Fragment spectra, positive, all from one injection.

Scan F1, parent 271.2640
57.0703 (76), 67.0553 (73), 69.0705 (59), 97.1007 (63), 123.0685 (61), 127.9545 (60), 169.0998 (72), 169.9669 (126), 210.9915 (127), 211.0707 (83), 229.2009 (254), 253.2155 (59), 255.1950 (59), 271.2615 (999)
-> The ion is C17H35O2+. This scan alone may not settle the call. Retention time: 3.3 min.

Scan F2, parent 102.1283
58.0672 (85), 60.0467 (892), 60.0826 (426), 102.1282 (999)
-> Tentative composition C6H16N+. Retention time: 3.6 min.

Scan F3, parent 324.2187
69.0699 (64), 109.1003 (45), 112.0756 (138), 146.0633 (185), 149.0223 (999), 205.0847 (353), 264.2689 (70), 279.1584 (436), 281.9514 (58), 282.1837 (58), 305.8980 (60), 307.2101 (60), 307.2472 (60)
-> Fragments with one fitting formula: 69.0699 C5H9+. Tentative formulas, best first: C18H30NO4+ (score 0.47, explains 50%). Retention time: 3.6 min.

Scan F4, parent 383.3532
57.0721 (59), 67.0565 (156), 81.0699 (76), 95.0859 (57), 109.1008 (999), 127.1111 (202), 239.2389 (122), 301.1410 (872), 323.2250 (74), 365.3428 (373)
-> Tentative composition C24H47O3+. Estimated probability 0.81. Retention time: 3.7 min.
Peak formulas, by exact mass: 81.0699 = C6H9+; 95.0859 = C7H11+; 109.1008 = C8H13+; 127.1111 = C8H15O+; 365.3428 = C24H45O2+
Candidates for C24H46O3 [M+H]+, with the chance of each: 0.04 CCC=CCC(O)CCOC(=O)CCCCCCCCCCCCCCC (in silico); 0.04 4-(oxolan-2-yl)butan-2-yl hexadecanoate, CCCCCCCCCCCCCCCC(=O)OC(C)CCC1CCCO1; 0.03 CCCCCCCCCCCCCCCC(=O)OC1CCC(C)OC1(C)C (in silico); 0.89 something else

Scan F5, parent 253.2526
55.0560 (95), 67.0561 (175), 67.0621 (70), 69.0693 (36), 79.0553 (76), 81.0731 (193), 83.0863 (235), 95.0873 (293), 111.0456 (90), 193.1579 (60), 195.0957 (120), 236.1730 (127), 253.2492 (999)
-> The ion is C17H33O+. This scan alone may not settle the call. Retention time: 3.2 min.

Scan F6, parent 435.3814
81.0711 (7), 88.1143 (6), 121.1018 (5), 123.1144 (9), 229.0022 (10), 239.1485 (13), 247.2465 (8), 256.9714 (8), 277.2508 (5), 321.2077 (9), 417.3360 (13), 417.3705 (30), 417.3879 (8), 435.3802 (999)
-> Tentative composition C28H51O3+. This scan alone may not settle the call. Retention time: 3.7 min.

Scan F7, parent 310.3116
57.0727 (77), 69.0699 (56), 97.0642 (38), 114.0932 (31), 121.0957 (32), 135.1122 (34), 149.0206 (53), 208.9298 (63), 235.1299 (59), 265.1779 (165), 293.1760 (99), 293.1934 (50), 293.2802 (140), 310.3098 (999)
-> Tentative composition C20H40NO+. Retention time: 3.7 min.

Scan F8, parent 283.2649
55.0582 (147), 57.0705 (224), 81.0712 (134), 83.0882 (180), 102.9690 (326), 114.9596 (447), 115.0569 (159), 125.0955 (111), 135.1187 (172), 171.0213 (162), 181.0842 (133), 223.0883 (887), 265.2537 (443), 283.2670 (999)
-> Mass differences fit H2O to 265.2537. Fragments with one fitting formula: 57.0705 C4H9+. Retention time: 3.4 min.

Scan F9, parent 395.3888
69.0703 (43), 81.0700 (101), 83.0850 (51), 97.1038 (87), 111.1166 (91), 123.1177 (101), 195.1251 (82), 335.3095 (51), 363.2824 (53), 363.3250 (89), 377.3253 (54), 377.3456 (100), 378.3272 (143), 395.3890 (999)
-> Tentative composition C26H51O2+. Retention time: 3.8 min.

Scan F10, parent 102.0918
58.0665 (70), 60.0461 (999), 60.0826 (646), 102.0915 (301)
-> Tentative composition C5H12NO+. Retention time: 3.4 min.

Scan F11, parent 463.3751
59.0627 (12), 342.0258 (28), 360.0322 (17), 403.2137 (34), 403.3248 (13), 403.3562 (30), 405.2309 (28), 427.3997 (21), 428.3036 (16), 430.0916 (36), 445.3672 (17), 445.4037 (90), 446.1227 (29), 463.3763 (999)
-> Tentative composition C29H51O4+. This scan alone may not settle the call. Retention time: 3.4 min.

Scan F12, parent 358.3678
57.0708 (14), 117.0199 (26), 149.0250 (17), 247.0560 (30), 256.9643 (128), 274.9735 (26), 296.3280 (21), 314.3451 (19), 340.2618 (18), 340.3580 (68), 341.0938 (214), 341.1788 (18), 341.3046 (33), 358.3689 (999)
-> Tentative composition C22H48NO2+. Retention time: 3.5 min.

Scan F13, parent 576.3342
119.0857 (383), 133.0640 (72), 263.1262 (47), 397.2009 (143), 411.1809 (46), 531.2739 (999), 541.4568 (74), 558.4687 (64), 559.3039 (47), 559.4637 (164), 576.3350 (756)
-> Mass differences fit C2H7N to 531.2739. Fragments with one fitting formula: 119.0857 C9H11+. Retention time: 3.6 min.

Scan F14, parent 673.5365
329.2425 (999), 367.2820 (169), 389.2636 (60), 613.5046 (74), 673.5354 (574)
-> Tentative formulas, best first: C37H73N2O8+ (score 0.22, explains 95%). Retention time: 3.3 min.

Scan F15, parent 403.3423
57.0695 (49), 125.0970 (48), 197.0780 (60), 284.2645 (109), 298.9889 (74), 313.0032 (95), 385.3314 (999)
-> Tentative composition C23H47O5+. Estimated probability 0.61. Retention time: 3.5 min.
Peak formulas, by exact mass: 57.0695 = C4H9+; 125.0970 = C8H13O+; 385.3314 = C23H45O4+
Candidates for C23H46O5 [M+H]+, with the chance of each: 0.29 [2-hydroxy-3-(2-hydroxyethoxy)propyl] octadecanoate, CCCCCCCCCCCCCCCCCC(=O)OCC(O)COCCO; 0.05 5-(hydroxymethyl)-2-octadecyloxolane-2,3,4-triol, CCCCCCCCCCCCCCCCCCC1(O)OC(CO)C(O)C1O; 0.04 1,3-dihydroxy-2,2-bis(hydroxymethyl)henicosan-4-one, CCCCCCCCCCCCCCCCCC(=O)C(O)C(CO)(CO)CO; 0.62 something else

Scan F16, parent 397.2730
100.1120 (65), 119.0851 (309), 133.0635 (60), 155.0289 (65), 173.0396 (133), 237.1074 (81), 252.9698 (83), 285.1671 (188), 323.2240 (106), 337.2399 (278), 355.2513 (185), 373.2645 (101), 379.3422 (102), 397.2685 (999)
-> The ion is C21H42KO4+. Another ion of the same compound would help confirm this. Retention time: 3.7 min.

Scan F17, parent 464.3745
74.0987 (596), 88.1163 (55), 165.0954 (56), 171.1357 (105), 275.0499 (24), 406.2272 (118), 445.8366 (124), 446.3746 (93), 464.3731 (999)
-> Tentative composition C28H50NO4+. This scan alone may not settle the call. Retention time: 3.5 min.

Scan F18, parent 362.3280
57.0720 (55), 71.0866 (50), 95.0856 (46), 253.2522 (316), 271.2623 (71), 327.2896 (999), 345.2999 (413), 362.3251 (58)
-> Probably MG 17:0, C20H40O4, as [M+NH4]+. Estimated probability 0.83. Retention time: 3.1 min.
Peak formulas, by exact mass: 71.0866 = C5H11+; 95.0856 = C7H11+; 253.2522 = C17H33O+; 271.2623 = C17H35O2+; 327.2896 = C20H39O3+; 345.2999 = C20H41O4+; 362.3251 = precursor

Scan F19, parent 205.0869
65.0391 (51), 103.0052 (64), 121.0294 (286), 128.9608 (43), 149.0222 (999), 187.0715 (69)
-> Likely Monobutyl phthalate, CCCCOC(=O)c1ccccc1C(=O)O or a close isomer (C12H14O4, [M+H-H2O]+). Likely class: Benzene and substituted derivatives. Estimated probability 0.85. Retention time: 3.7 min.
Peak formulas, by exact mass: 65.0391 = C5H5+; 121.0294 = C7H5O2+; 149.0222 = C8H5O3+
Candidates for C12H14O4 [M+H-H2O]+, with the chance of each: 0.42 Monobutyl phthalate, CCCCOC(=O)c1ccccc1C(=O)O; 0.58 something else

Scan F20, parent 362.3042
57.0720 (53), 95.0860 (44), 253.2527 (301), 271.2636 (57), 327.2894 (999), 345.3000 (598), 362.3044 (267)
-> Tentative formulas, best first: C23H40NO2+ (score 0.62, explains 86%). Top candidate: [M+H]+ of C23H39NO2. Under C23H40NO2+: fragments: 271.2636 C17H35O2+, 253.2527 C17H33O+, 95.0860 C7H11+. Retention time: 3.3 min.

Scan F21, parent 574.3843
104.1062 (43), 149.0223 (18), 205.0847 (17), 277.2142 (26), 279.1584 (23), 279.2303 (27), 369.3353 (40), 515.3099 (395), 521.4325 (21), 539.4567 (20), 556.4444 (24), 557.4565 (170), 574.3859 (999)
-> C28H58NNaO7P+; most likely C28H58NO7P as [M+Na]+. No structure assigned. Likely class: Glycerophospholipids. Estimated probability 0.82. Retention time: 3.4 min.
Peak formulas, by exact mass: 104.1062 = C5H14NO+; 149.0223 = C8H5O3+; 369.3353 = C23H45O3+; 515.3099 = C25H49NaO7P+; 574.3859 = precursor

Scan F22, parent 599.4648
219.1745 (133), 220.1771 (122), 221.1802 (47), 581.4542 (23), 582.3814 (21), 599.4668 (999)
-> Tentative composition C36H64NaO5+. Another ion of the same compound would help confirm this. Retention time: 3.2 min.

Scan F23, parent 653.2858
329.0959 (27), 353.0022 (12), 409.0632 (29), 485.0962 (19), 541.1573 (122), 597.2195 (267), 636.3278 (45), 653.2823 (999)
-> Mass differences fit C4H8 to 597.2195. Tentative formulas, best first: C36H40F3N2O6+ (score 0.32, explains 89%). Retention time: 3.7 min.

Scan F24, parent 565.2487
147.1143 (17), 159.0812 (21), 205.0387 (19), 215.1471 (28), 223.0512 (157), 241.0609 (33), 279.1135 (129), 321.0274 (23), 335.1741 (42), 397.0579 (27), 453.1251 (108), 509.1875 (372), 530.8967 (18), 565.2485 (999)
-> Tentative composition C29H43O7P2+. Estimated probability 0.58. Retention time: 3.5 min.
Peak formulas, by exact mass: 159.0812 = C11H11O+; 205.0387 = C4H15O5P2+; 241.0609 = C11H14O4P+; 321.0274 = C11H15O7P2+; 335.1741 = C12H33O6P2+; 397.0579 = C17H19O7P2+; 453.1251 = C21H27O7P2+; 509.1875 = C25H35O7P2+; 565.2485 = precursor

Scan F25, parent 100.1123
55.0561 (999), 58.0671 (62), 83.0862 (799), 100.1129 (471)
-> The ion is C6H14N+. Retention time: 3.8 min.

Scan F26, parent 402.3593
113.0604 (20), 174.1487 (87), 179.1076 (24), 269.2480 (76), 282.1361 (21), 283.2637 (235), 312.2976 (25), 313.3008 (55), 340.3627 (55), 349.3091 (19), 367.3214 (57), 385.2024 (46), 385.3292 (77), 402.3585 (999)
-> Tentative composition C23H48NO4+. Estimated probability 0.80. Retention time: 3.2 min.
Peak formulas, by exact mass: 113.0604 = C6H9O2+; 174.1487 = C9H20NO2+; 179.1076 = C11H15O2+; 269.2480 = C17H33O2+; 283.2637 = C18H35O2+; 349.3091 = C23H41O2+; 367.3214 = C23H43O3+; 385.3292 = C23H45O4+; 402.3585 = precursor

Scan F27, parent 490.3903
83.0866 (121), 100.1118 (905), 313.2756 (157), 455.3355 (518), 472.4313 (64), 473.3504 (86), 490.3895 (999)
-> C30H52NO4+; most likely C30H51NO4 as [M+H]+. No structure assigned. Likely class: Steroids and steroid derivatives. Estimated probability 0.74. Retention time: 3.4 min.
Peak formulas, by exact mass: 83.0866 = C6H11+; 100.1118 = C6H14N+; 313.2756 = C19H37O3+; 490.3895 = precursor

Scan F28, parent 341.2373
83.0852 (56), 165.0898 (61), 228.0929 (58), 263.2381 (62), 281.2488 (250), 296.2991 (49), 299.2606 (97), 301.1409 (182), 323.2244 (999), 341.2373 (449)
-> Mass differences fit H2O to 323.2244. Fragments with one fitting formula: 83.0852 C6H11+. Retention time: 3.2 min.

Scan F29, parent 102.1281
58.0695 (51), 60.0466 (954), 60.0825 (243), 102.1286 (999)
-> Tentative composition C6H16N+. Retention time: 3.1 min.

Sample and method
Species: Homo sapiens
Preparation in this study: Serum lipid extraction.
Sample: method: LC-QTOF positive mode; clinical group: secondary progressive multiple sclerosis; material: serum
Study: Metabolomics Workbench ST000688 - GNPS - Biomarkers for different types of Multiple Scelerosis (MS) (BMS vs SPMS lipidomics)
